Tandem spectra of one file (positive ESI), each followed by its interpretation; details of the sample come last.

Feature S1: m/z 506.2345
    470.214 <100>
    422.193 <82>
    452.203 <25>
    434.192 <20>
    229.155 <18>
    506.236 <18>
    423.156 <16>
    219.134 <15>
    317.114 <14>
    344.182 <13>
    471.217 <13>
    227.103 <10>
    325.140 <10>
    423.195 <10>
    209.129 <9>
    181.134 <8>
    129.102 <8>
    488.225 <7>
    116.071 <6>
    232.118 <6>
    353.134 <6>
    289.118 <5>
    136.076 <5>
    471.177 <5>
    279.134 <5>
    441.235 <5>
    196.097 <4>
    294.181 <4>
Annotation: Likely formula C21H35N3O11 ([M+H]+, ion C21H36N3O11+). Eluted at 0.7 min.
Assigned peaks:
- 506.236: C21H36N3O11+ (precursor)
- 488.225: C21H34N3O10+
- 470.214: C21H32N3O9+
- 452.203: C21H30N3O8+
- 434.192: C21H28N3O7+
- 422.193: C20H28N3O7+
- 344.182: C15H26N3O6+
- 325.140: C15H21N2O6+
- 294.181: C15H24N3O3+
- 279.134: C14H19N2O4+
- 232.118: C10H18NO5+
- 229.155: C11H21N2O3+
- 227.103: C10H15N2O4+
- 219.134: C9H19N2O4+
- 209.129: C11H17N2O2+
- 196.097: C10H14NO3+
- 181.134: C10H17N2O+
- 116.071: C5H10NO2+

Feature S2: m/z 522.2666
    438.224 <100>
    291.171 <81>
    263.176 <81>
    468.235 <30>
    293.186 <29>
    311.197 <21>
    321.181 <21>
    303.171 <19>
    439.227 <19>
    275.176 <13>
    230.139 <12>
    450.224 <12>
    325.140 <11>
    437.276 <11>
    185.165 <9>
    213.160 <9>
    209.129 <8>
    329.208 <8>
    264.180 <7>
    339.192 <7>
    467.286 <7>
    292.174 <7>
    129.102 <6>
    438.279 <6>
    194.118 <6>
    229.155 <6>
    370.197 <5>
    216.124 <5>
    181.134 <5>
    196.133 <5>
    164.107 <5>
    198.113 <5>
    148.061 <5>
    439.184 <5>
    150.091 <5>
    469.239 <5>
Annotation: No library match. No confident formula. Precursor loses 3 H2O to 468.235. By mass alone: 164.107 C10H14NO+. Eluted at 0.7 min.

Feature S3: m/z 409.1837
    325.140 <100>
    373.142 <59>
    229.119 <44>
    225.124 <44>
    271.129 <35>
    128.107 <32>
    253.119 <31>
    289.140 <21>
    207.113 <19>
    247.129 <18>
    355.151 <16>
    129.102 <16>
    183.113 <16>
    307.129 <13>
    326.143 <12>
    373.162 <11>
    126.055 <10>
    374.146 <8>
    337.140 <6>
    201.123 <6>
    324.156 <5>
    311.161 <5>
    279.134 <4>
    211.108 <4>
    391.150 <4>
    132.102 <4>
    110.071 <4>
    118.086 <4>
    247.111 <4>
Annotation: Ion formula probably C16H29N2O10+. A better scan would help confirm this. Eluted at 0.7 min.
Assigned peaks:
- 373.162: C16H25N2O8+
- 355.151: C16H23N2O7+
- 337.140: C16H21N2O6+
- 325.140: C15H21N2O6+
- 311.161: C15H23N2O5+
- 307.129: C15H19N2O5+
- 289.140: C12H21N2O6+
- 279.134: C14H19N2O4+
- 271.129: C12H19N2O5+
- 247.129: C10H19N2O5+
- 229.119: C10H17N2O4+
- 225.124: C11H17N2O3+
- 211.108: C10H15N2O3+
- 207.113: C11H15N2O2+
- 201.123: C9H17N2O3+
- 183.113: C9H15N2O2+
- 132.102: C6H14NO2+
- 128.107: C7H14NO+
- 126.055: C6H8NO2+
- 118.086: C5H12NO2+

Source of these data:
MS platform: Q Exactive
Extract: methanol-water (1:1)
Method: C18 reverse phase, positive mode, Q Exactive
Run type: medium control
Title: Populus trees 153 microbial isolates
Accession: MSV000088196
